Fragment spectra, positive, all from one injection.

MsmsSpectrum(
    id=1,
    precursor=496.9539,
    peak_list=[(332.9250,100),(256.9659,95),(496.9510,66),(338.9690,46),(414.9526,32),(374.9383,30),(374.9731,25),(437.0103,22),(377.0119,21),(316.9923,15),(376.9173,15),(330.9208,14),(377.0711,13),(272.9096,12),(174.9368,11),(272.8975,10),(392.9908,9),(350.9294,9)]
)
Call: Likely inorganic or metal-containing ion. Confidence 0.80. tR 18.6 min.

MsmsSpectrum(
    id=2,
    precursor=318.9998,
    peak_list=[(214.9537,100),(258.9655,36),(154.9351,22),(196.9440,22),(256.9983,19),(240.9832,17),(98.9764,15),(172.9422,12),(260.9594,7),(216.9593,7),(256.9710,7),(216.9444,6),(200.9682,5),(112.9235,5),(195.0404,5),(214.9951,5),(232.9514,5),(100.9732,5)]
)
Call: Likely inorganic or metal-containing ion. Confidence 0.80. tR 18.6 min.

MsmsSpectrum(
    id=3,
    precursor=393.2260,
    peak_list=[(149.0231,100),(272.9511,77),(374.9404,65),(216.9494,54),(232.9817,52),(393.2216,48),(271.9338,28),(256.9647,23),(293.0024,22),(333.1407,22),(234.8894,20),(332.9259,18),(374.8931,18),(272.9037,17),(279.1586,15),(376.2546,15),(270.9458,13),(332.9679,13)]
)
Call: Best ion formula, uncertain: C22H33O6+. tR 18.8 min.

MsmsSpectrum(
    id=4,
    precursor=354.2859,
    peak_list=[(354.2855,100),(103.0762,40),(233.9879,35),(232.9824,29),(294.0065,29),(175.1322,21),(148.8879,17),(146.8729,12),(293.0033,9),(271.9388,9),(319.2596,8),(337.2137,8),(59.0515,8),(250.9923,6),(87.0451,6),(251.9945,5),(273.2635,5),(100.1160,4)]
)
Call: C17H40NO6+; most likely C17H36O6 as [M+NH4]+. No structure assigned. tR 18.7 min.

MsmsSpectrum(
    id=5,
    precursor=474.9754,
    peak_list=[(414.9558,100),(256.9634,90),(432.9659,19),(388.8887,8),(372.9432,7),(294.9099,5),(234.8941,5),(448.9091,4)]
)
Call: Likely inorganic or metal-containing ion. Confidence 0.80. tR 18.5 min.

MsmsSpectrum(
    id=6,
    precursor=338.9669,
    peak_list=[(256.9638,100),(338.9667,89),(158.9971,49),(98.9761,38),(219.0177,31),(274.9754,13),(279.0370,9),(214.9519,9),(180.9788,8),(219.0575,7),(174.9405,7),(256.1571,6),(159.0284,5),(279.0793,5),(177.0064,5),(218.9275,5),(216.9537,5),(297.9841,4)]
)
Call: Likely inorganic or metal-containing ion. Confidence 0.80. tR 18.5 min.

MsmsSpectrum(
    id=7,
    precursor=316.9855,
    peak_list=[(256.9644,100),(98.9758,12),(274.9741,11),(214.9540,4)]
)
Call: Likely inorganic or metal-containing ion. Confidence 0.80. tR 18.4 min.

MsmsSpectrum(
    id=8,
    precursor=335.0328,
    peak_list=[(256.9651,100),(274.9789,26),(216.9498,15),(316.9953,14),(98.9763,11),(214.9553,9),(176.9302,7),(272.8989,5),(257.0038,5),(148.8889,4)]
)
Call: Likely inorganic or metal-containing ion. Confidence 0.80. tR 18.5 min.

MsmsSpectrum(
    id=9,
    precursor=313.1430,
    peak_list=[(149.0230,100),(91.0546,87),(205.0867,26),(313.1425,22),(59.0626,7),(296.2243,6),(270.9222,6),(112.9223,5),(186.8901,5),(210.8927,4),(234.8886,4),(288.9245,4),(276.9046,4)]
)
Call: Likely Benzyl butyl phthalate, CCCCOC(=O)c1ccccc1C(=O)OCc1ccccc1 or a close isomer (C19H20O4, [M+H]+). This scan alone may not settle the call. Confidence 0.80. tR 18.5 min.
Candidates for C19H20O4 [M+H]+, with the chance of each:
  Benzyl butyl phthalate, CCCCOC(=O)c1ccccc1C(=O)OCc1ccccc1 0.80
  not listed 0.20
Peak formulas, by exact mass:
  91.0546 C7H7+
  149.0230 C8H5O3+ (loss of C11H16O)
  205.0867 C12H13O3+ (loss of C7H8O)
  313.1425 C19H21O4+ precursor

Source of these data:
Sample origin: Homo sapiens
Run details: clinical group: bipolar disorder (type I); method: positive mode QTOF; material: fasted plasma
Title: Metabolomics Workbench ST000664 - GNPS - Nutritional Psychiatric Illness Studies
